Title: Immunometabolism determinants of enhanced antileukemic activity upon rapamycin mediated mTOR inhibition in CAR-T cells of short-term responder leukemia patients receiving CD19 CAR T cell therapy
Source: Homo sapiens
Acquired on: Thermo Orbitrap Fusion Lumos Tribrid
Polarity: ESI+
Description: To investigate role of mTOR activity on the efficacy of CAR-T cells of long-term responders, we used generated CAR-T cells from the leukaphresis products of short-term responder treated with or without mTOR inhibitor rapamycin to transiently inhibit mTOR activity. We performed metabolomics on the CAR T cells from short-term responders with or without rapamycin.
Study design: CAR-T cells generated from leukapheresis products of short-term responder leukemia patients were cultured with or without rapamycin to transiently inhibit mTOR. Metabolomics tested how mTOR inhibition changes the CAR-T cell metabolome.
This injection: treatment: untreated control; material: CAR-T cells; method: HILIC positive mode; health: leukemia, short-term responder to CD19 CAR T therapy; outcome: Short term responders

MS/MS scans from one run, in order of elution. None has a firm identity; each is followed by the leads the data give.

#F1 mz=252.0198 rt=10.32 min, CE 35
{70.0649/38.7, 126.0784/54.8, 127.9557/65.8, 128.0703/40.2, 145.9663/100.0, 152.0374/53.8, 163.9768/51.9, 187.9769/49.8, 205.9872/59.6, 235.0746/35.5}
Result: Likely iron adduct ion: FeC9H12N2O3+.

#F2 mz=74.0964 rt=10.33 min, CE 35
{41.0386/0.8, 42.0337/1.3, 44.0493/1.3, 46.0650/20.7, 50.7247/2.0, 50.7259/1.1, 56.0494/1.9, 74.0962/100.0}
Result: The ion is C4H12N+. Class: Organonitrogen compounds. Possibly formed in the source.
Peak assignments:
- 74.0962 precursor
- 46.0650 C2H8N+
- 44.0493 C2H6N+

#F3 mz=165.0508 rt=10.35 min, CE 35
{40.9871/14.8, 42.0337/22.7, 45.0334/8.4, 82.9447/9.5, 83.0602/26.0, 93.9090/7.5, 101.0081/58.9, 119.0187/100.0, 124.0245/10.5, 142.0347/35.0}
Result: Likely magnesium adduct ion: MgC6H9N2O2+.

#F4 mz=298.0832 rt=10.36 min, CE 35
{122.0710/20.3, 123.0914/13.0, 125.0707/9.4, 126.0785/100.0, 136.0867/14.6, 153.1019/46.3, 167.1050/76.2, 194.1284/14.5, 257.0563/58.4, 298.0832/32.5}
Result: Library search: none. No formula scored well.

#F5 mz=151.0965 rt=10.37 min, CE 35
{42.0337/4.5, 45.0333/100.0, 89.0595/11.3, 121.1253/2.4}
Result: [M+H]+ of C6H14O4; a weak lead is Triethylene glycol, OCCOCCOCCO or something close to it. Class: Organooxygen compounds.
Peak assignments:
- 89.0595 C4H9O2+
- 45.0333 C2H5O+
Ranked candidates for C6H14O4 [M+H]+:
- Triethylene glycol, OCCOCCOCCO: 45%
- not listed: 55%

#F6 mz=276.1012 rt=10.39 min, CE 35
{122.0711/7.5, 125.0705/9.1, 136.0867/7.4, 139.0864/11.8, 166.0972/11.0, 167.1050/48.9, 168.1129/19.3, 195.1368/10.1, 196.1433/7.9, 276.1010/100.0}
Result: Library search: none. Candidate ion formulas, none certain: C10H18N3O4S+, score 0.83. The first would be C10H17N3O4S as [M+H]+. If C10H18N3O4S+: assigned ions: 196.1433 C10H18N3O+, 168.1129 C8H14N3O+, 166.0972 C8H12N3O+, 139.0864 C7H11N2O+, 136.0867 C7H10N3+, 125.0705 C6H9N2O+, 122.0711 C6H8N3+. Mass differences fit SO3 to 196.1433.

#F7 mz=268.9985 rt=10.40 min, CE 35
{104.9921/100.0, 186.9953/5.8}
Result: Likely salt cluster ion: C6H9O6Na4+.

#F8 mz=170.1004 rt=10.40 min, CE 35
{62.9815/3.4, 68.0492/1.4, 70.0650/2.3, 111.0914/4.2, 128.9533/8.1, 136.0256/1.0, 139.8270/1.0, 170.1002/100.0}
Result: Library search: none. No formula scored well. Fragments with one fitting formula: 70.0650 C4H8N+, 68.0492 C4H6N+. Commonly read as 70.0650 (proline immonium), though other structures fit.
